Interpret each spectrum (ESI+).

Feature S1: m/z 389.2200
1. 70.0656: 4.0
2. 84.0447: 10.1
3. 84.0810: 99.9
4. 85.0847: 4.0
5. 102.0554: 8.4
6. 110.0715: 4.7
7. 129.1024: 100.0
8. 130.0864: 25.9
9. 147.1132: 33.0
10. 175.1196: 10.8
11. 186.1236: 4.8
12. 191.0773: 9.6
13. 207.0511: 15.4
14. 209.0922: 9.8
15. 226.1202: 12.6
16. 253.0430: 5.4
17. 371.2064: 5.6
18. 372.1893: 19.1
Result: By mass alone: 147.1132 C6H15N2O2+, 130.0864 C6H12NO2+, 129.1024 C6H13N2O+, 102.0554 C4H8NO2+, 84.0810 C5H10N+, 84.0447 C4H6NO+. Tentative formulas, best first: C20H29N4O4+ (score 0.36, explains 83%). It comes off at 0.2 min.

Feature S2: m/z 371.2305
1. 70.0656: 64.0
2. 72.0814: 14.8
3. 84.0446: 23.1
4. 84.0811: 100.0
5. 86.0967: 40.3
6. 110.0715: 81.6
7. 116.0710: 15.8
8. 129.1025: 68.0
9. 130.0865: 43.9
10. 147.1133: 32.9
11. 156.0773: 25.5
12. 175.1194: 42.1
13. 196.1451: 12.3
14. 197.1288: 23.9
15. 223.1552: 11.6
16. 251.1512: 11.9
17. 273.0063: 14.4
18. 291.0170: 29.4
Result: By mass alone: 156.0773 C6H10N3O2+, 147.1133 C6H15N2O2+, 130.0865 C6H12NO2+, 129.1025 C6H13N2O+, 116.0710 C5H10NO2+, 110.0715 C5H8N3+, 86.0967 C5H12N+, 84.0811 C5H10N+, 84.0446 C4H6NO+, 72.0814 C4H10N+, 70.0656 C4H8N+. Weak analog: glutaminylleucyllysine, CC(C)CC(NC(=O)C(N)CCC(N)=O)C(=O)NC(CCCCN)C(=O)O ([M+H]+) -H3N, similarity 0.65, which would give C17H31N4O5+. It comes off at 0.3 min.

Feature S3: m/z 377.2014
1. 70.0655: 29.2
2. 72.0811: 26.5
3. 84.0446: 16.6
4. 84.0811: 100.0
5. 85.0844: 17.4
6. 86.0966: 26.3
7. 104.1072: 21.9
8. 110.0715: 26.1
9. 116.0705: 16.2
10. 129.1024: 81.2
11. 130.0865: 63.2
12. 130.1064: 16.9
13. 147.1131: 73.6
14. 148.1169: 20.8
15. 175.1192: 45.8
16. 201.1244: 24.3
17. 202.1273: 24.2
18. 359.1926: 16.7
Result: Best ion formula, uncertain: C17H30NO8+. The selected precursor is its M+1 isotope peak. It comes off at 0.3 min.

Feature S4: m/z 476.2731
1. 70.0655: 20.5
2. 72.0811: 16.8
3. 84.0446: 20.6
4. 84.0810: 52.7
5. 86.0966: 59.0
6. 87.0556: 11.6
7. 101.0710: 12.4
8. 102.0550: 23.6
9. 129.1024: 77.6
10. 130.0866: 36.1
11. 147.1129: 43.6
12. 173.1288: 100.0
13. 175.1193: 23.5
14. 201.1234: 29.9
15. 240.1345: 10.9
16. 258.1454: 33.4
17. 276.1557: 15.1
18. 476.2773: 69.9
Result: By mass alone: 173.1288 C8H17N2O2+, 147.1129 C6H15N2O2+, 130.0866 C6H12NO2+, 129.1024 C6H13N2O+, 102.0550 C4H8NO2+, 101.0710 C4H9N2O+, 87.0556 C3H7N2O+, 86.0966 C5H12N+, 84.0810 C5H10N+, 84.0446 C4H6NO+, 72.0811 C4H10N+, 70.0655 C4H8N+. It comes off at 0.4 min.

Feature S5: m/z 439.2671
1. 70.0654: 32.8 C4H8N+
2. 72.0813: 60.3 C4H10N+
3. 84.0445: 9.1 C4H6NO+
4. 84.0811: 26.2 C5H10N+
5. 86.0966: 52.9 C5H12N+
6. 102.0550: 12.2 C4H8NO2+
7. 110.0716: 100.0 C5H8N3+
8. 120.0808: 47.4 C8H10N+
9. 129.1023: 40.2 C6H13N2O+
10. 136.0761: 30.3 C8H10NO+
11. 147.1129: 6.9 C6H15N2O2+
12. 164.1188: 30.2 C9H14N3+
13. 173.1292: 41.7 C8H17N2O2+
14. 180.0145: 8.8
15. 201.1236: 14.5 C9H17N2O3+
16. 209.1402: 83.4 C10H17N4O+
17. 237.1359: 66.2 C11H17N4O2+
18. 367.1943: 10.0
Result: C20H35N6O5+; most likely C20H34N6O5 as [M+H]+. No structure assigned. This scan alone may not settle the call. (p = 0.76). It comes off at 0.8 min.

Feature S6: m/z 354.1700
1. 70.0656: 100.0 C4H8N+
2. 72.0812: 36.5 C4H10N+
3. 74.0603: 13.3 C3H8NO+
4. 84.0447: 34.5 C4H6NO+
5. 84.0810: 58.3 C5H10N+
6. 86.0966: 81.0 C5H12N+
7. 98.0606: 14.0 C5H8NO+
8. 101.0713: 8.3 C4H9N2O+
9. 102.0552: 14.3 C4H8NO2+
10. 110.0717: 25.1 C5H8N3+
11. 116.0709: 64.5 C5H10NO2+
12. 120.0813: 62.9 C8H10N+
13. 129.1025: 37.9 C6H13N2O+
14. 130.0503: 9.1 C5H8NO3+
15. 143.0820: 39.8 C6H11N2O2+
16. 161.0926: 31.0 C6H13N2O3+
17. 166.0868: 24.7 C9H12NO2+
18. 189.0873: 15.2 C7H13N2O4+
Result: Best ion formula, uncertain: C13H28N3O6S+. This ion alone may not settle the call. (p = 0.57). It comes off at 1.1 min.

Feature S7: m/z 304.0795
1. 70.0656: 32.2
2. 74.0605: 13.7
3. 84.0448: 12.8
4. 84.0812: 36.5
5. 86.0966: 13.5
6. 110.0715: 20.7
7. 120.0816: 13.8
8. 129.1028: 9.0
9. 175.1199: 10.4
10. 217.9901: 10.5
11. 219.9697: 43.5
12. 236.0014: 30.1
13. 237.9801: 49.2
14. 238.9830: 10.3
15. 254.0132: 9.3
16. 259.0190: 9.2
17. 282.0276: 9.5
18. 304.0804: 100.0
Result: By mass alone: 129.1028 C6H13N2O+, 120.0816 C8H10N+, 110.0715 C5H8N3+, 86.0966 C5H12N+, 84.0812 C5H10N+, 84.0448 C4H6NO+, 74.0605 C3H8NO+, 70.0656 C4H8N+. It comes off at 1.7 min.

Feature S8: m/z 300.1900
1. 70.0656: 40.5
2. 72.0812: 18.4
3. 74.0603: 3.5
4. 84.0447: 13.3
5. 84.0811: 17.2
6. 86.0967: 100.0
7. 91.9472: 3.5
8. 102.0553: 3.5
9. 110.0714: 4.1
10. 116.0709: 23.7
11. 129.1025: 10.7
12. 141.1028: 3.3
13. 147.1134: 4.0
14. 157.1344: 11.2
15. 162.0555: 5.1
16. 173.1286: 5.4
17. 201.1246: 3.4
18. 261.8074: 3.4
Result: By mass alone: 173.1286 C8H17N2O2+, 157.1344 C8H17N2O+, 129.1025 C6H13N2O+, 116.0709 C5H10NO2+, 86.0967 C5H12N+, 84.0811 C5H10N+, 84.0447 C4H6NO+, 72.0812 C4H10N+, 70.0656 C4H8N+. It comes off at 1.8 min.

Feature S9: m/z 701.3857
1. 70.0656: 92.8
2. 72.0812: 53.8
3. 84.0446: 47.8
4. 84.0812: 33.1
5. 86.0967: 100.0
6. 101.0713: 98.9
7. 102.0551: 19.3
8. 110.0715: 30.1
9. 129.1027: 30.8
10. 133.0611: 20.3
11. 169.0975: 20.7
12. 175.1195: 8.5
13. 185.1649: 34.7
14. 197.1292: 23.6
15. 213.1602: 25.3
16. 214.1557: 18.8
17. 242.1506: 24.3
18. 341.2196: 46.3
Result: By mass alone: 169.0975 C8H13N2O2+, 129.1027 C6H13N2O+, 110.0715 C5H8N3+, 102.0551 C4H8NO2+, 101.0713 C4H9N2O+, 86.0967 C5H12N+, 84.0812 C5H10N+, 84.0446 C4H6NO+, 72.0812 C4H10N+, 70.0656 C4H8N+. It comes off at 2.5 min.

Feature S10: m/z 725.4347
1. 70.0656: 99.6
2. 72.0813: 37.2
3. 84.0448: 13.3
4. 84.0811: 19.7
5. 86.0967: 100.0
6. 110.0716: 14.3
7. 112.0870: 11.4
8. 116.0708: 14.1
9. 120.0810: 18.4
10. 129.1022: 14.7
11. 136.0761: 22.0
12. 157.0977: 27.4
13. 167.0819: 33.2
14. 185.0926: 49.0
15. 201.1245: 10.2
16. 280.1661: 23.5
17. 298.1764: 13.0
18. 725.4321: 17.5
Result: By mass alone: 167.0819 C8H11N2O2+, 157.0977 C7H13N2O2+, 136.0761 C8H10NO+, 129.1022 C6H13N2O+, 120.0810 C8H10N+, 116.0708 C5H10NO2+, 112.0870 C5H10N3+, 110.0716 C5H8N3+, 86.0967 C5H12N+, 84.0811 C5H10N+, 84.0448 C4H6NO+, 72.0813 C4H10N+, 70.0656 C4H8N+. It comes off at 3.2 min.

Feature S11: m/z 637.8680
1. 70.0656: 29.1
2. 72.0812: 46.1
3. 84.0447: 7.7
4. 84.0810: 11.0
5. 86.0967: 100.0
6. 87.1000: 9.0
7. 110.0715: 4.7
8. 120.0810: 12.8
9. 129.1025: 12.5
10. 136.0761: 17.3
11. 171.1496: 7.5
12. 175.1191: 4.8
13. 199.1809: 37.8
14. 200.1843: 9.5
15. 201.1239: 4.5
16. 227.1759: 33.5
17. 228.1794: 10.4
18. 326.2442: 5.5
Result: By mass alone: 171.1496 C9H19N2O+, 136.0761 C8H10NO+, 129.1025 C6H13N2O+, 120.0810 C8H10N+, 86.0967 C5H12N+, 84.0810 C5H10N+, 84.0447 C4H6NO+, 72.0812 C4H10N+, 70.0656 C4H8N+. It comes off at 3.5 min.

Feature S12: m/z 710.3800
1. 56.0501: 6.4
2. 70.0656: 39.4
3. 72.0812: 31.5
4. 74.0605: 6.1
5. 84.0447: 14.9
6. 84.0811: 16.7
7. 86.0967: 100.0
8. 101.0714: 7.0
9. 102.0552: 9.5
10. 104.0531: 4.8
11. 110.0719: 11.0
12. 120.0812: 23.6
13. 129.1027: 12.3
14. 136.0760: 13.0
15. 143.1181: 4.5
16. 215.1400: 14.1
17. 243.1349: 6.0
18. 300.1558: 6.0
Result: By mass alone: 136.0760 C8H10NO+, 129.1027 C6H13N2O+, 120.0812 C8H10N+, 102.0552 C4H8NO2+, 101.0714 C4H9N2O+, 86.0967 C5H12N+, 84.0811 C5H10N+, 84.0447 C4H6NO+, 74.0605 C3H8NO+, 72.0812 C4H10N+, 70.0656 C4H8N+, 56.0501 C3H6N+. Tentative formulas, best first: C42H52N3O7+ (score 0.08, explains 94%). It comes off at 3.6 min.

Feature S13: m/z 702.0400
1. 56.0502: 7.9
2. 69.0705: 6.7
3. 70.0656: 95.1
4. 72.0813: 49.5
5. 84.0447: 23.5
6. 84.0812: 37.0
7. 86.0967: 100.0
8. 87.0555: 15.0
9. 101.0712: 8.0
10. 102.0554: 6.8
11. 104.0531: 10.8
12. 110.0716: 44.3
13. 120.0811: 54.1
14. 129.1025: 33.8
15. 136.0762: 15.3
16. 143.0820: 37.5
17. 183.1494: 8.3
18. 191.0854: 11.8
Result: By mass alone: 143.0820 C6H11N2O2+, 136.0762 C8H10NO+, 129.1025 C6H13N2O+, 120.0811 C8H10N+, 110.0716 C5H8N3+, 102.0554 C4H8NO2+, 101.0712 C4H9N2O+, 87.0555 C3H7N2O+, 86.0967 C5H12N+, 84.0812 C5H10N+, 84.0447 C4H6NO+, 72.0813 C4H10N+, 70.0656 C4H8N+, 69.0705 C5H9+, 56.0502 C3H6N+. It comes off at 4.1 min.

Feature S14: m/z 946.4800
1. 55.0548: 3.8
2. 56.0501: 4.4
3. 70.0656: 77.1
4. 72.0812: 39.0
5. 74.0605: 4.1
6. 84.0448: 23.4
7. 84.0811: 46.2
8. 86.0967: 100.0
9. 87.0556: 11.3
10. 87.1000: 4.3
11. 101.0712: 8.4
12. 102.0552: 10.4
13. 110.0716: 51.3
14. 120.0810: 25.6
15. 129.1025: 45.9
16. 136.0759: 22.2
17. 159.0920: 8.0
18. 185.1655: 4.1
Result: By mass alone: 159.0920 C10H11N2+, 136.0759 C8H10NO+, 129.1025 C6H13N2O+, 120.0810 C8H10N+, 110.0716 C5H8N3+, 102.0552 C4H8NO2+, 101.0712 C4H9N2O+, 87.0556 C3H7N2O+, 86.0967 C5H12N+, 84.0811 C5H10N+, 84.0448 C4H6NO+, 72.0812 C4H10N+, 70.0656 C4H8N+. It comes off at 4.2 min.

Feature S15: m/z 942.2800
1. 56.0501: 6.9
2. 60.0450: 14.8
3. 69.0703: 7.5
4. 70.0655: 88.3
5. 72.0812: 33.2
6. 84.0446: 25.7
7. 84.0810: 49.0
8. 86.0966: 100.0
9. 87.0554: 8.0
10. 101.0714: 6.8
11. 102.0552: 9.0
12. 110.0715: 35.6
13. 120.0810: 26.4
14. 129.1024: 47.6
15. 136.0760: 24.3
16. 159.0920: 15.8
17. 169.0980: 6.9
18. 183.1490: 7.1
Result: By mass alone: 169.0980 C8H13N2O2+, 159.0920 C10H11N2+, 136.0760 C8H10NO+, 129.1024 C6H13N2O+, 120.0810 C8H10N+, 110.0715 C5H8N3+, 102.0552 C4H8NO2+, 101.0714 C4H9N2O+, 87.0554 C3H7N2O+, 86.0966 C5H12N+, 84.0810 C5H10N+, 84.0446 C4H6NO+, 72.0812 C4H10N+, 70.0655 C4H8N+, 69.0703 C5H9+, 60.0450 C2H6NO+, 56.0501 C3H6N+. It comes off at 4.4 min.

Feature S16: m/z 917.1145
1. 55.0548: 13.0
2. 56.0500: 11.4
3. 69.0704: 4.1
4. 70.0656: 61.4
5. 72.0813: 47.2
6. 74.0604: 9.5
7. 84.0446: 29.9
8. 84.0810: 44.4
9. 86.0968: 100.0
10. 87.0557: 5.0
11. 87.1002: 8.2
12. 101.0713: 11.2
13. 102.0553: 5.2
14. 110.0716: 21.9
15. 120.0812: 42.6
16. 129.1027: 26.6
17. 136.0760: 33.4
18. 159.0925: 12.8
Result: By mass alone: 159.0925 C10H11N2+, 136.0760 C8H10NO+, 129.1027 C6H13N2O+, 120.0812 C8H10N+, 110.0716 C5H8N3+, 102.0553 C4H8NO2+, 101.0713 C4H9N2O+, 87.0557 C3H7N2O+, 86.0968 C5H12N+, 84.0810 C5H10N+, 84.0446 C4H6NO+, 74.0604 C3H8NO+, 72.0813 C4H10N+, 70.0656 C4H8N+, 56.0500 C3H6N+, 55.0548 C4H7+. It comes off at 4.9 min.

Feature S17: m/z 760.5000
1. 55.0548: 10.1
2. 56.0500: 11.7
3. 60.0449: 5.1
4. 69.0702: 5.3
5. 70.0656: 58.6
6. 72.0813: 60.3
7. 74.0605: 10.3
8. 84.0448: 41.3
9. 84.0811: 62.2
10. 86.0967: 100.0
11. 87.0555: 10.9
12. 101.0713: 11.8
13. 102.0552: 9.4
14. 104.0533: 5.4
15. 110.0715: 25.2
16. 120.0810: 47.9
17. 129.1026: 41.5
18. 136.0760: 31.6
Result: By mass alone: 136.0760 C8H10NO+, 129.1026 C6H13N2O+, 120.0810 C8H10N+, 110.0715 C5H8N3+, 102.0552 C4H8NO2+, 101.0713 C4H9N2O+, 87.0555 C3H7N2O+, 86.0967 C5H12N+, 84.0811 C5H10N+, 84.0448 C4H6NO+, 74.0605 C3H8NO+, 72.0813 C4H10N+, 70.0656 C4H8N+, 69.0702 C5H9+, 60.0449 C2H6NO+, 56.0500 C3H6N+, 55.0548 C4H7+. It comes off at 4.9 min.

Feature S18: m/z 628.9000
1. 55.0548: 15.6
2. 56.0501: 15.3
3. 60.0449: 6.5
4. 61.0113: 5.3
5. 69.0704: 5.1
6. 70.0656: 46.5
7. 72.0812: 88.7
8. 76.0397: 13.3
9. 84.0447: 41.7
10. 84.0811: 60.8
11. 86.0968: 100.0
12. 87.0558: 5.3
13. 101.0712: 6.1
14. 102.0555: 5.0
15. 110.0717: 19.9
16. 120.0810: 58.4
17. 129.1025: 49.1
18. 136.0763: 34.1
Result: By mass alone: 136.0763 C8H10NO+, 129.1025 C6H13N2O+, 120.0810 C8H10N+, 110.0717 C5H8N3+, 102.0555 C4H8NO2+, 101.0712 C4H9N2O+, 87.0558 C3H7N2O+, 86.0968 C5H12N+, 84.0811 C5H10N+, 84.0447 C4H6NO+, 76.0397 C2H6NO2+, 72.0812 C4H10N+, 70.0656 C4H8N+, 69.0704 C5H9+, 60.0449 C2H6NO+, 56.0501 C3H6N+, 55.0548 C4H7+. It comes off at 5.0 min.

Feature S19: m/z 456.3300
1. 60.0813: 24.7 C3H10N+
2. 67.0549: 4.6 C5H7+
3. 69.0702: 4.2 C5H9+
4. 81.0704: 5.5 C6H9+
5. 85.0288: 100.0 C4H5O2+
6. 93.0702: 5.6 C7H9+
7. 95.0859: 5.1 C7H11+
8. 107.0857: 6.5 C8H11+
9. 121.1017: 15.6 C9H13+
10. 135.1172: 18.0 C10H15+
11. 144.1027: 6.7 C7H14NO2+
12. 162.9430: 4.3
13. 176.0023: 4.9
14. 277.2168: 23.3 C18H29O2+
15. 341.8545: 4.3
16. 361.2402: 4.8
17. 379.2486: 5.4 C22H35O5+
18. 456.3338: 90.2 precursor
Result: C25H46NO6+; most likely C25H45NO6 as [M+H]+. No structure assigned. Class: Fatty Acyls. (p = 0.93). It comes off at 5.1 min.

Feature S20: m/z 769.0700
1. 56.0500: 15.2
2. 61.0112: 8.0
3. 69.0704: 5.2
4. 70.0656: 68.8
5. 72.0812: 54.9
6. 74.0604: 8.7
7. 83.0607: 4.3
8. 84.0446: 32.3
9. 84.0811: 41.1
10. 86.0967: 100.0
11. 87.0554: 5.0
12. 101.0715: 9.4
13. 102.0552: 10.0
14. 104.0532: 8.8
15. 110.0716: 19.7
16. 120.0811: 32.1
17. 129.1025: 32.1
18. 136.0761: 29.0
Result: By mass alone: 136.0761 C8H10NO+, 129.1025 C6H13N2O+, 120.0811 C8H10N+, 110.0716 C5H8N3+, 102.0552 C4H8NO2+, 101.0715 C4H9N2O+, 86.0967 C5H12N+, 84.0811 C5H10N+, 84.0446 C4H6NO+, 74.0604 C3H8NO+, 72.0812 C4H10N+, 70.0656 C4H8N+, 69.0704 C5H9+, 56.0500 C3H6N+. It comes off at 5.2 min.

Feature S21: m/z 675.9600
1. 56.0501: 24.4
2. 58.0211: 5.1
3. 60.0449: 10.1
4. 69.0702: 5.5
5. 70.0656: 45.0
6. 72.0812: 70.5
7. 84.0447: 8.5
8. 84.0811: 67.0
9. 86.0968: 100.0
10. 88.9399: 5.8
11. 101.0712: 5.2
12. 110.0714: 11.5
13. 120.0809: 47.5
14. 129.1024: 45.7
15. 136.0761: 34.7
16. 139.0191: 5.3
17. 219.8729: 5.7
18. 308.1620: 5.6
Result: By mass alone: 136.0761 C8H10NO+, 129.1024 C6H13N2O+, 120.0809 C8H10N+, 110.0714 C5H8N3+, 101.0712 C4H9N2O+, 86.0968 C5H12N+, 84.0811 C5H10N+, 84.0447 C4H6NO+, 72.0812 C4H10N+, 70.0656 C4H8N+, 69.0702 C5H9+, 60.0449 C2H6NO+, 56.0501 C3H6N+. It comes off at 5.4 min.

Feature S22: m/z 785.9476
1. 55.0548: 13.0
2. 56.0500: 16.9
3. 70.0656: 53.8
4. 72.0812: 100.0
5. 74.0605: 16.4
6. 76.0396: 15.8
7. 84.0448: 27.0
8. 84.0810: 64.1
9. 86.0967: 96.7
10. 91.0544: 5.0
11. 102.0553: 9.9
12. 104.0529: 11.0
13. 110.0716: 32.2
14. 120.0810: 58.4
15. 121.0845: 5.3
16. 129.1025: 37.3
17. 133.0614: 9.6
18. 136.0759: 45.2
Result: By mass alone: 136.0759 C8H10NO+, 129.1025 C6H13N2O+, 120.0810 C8H10N+, 110.0716 C5H8N3+, 102.0553 C4H8NO2+, 86.0967 C5H12N+, 84.0810 C5H10N+, 84.0448 C4H6NO+, 76.0396 C2H6NO2+, 74.0605 C3H8NO+, 72.0812 C4H10N+, 70.0656 C4H8N+, 56.0500 C3H6N+, 55.0548 C4H7+. It comes off at 5.5 min.

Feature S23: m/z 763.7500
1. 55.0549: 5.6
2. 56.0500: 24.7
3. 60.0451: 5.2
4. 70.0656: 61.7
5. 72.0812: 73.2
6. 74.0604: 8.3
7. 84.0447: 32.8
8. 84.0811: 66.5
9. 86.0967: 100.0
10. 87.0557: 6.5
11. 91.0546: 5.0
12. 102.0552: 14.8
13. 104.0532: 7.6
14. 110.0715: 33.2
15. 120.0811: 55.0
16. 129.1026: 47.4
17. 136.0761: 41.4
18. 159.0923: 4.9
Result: By mass alone: 136.0761 C8H10NO+, 129.1026 C6H13N2O+, 120.0811 C8H10N+, 110.0715 C5H8N3+, 102.0552 C4H8NO2+, 91.0546 C7H7+, 87.0557 C3H7N2O+, 86.0967 C5H12N+, 84.0811 C5H10N+, 84.0447 C4H6NO+, 74.0604 C3H8NO+, 72.0812 C4H10N+, 70.0656 C4H8N+, 60.0451 C2H6NO+, 56.0500 C3H6N+, 55.0549 C4H7+. It comes off at 5.5 min.

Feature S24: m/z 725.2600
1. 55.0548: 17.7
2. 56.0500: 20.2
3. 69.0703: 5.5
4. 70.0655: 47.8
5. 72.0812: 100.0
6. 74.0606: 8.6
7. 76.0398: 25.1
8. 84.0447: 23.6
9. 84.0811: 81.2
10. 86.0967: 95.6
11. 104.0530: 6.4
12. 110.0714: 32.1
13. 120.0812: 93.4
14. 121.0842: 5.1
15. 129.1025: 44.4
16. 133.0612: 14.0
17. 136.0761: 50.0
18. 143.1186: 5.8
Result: By mass alone: 143.1186 C7H15N2O+, 136.0761 C8H10NO+, 129.1025 C6H13N2O+, 120.0812 C8H10N+, 110.0714 C5H8N3+, 86.0967 C5H12N+, 84.0811 C5H10N+, 84.0447 C4H6NO+, 76.0398 C2H6NO2+, 74.0606 C3H8NO+, 72.0812 C4H10N+, 70.0655 C4H8N+, 69.0703 C5H9+, 56.0500 C3H6N+, 55.0548 C4H7+. It comes off at 5.7 min.

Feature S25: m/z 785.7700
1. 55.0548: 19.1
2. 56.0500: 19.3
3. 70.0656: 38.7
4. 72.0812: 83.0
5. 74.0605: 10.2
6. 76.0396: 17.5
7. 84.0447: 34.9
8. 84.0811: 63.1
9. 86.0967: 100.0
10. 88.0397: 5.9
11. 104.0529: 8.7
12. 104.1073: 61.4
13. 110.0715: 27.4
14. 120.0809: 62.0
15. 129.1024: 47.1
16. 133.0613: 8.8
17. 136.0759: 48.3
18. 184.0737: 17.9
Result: By mass alone: 136.0759 C8H10NO+, 129.1024 C6H13N2O+, 120.0809 C8H10N+, 110.0715 C5H8N3+, 104.1073 C5H14NO+, 88.0397 C3H6NO2+, 86.0967 C5H12N+, 84.0811 C5H10N+, 84.0447 C4H6NO+, 76.0396 C2H6NO2+, 74.0605 C3H8NO+, 72.0812 C4H10N+, 70.0656 C4H8N+, 56.0500 C3H6N+, 55.0548 C4H7+. It comes off at 6.0 min.

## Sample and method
Organism or sample type: Mus musculus
Acquired on: Q Exactive
Method: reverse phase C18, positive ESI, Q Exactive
Extract: methanol-water (1:1)
Title: ABX 3D Mouse Plates 1-16
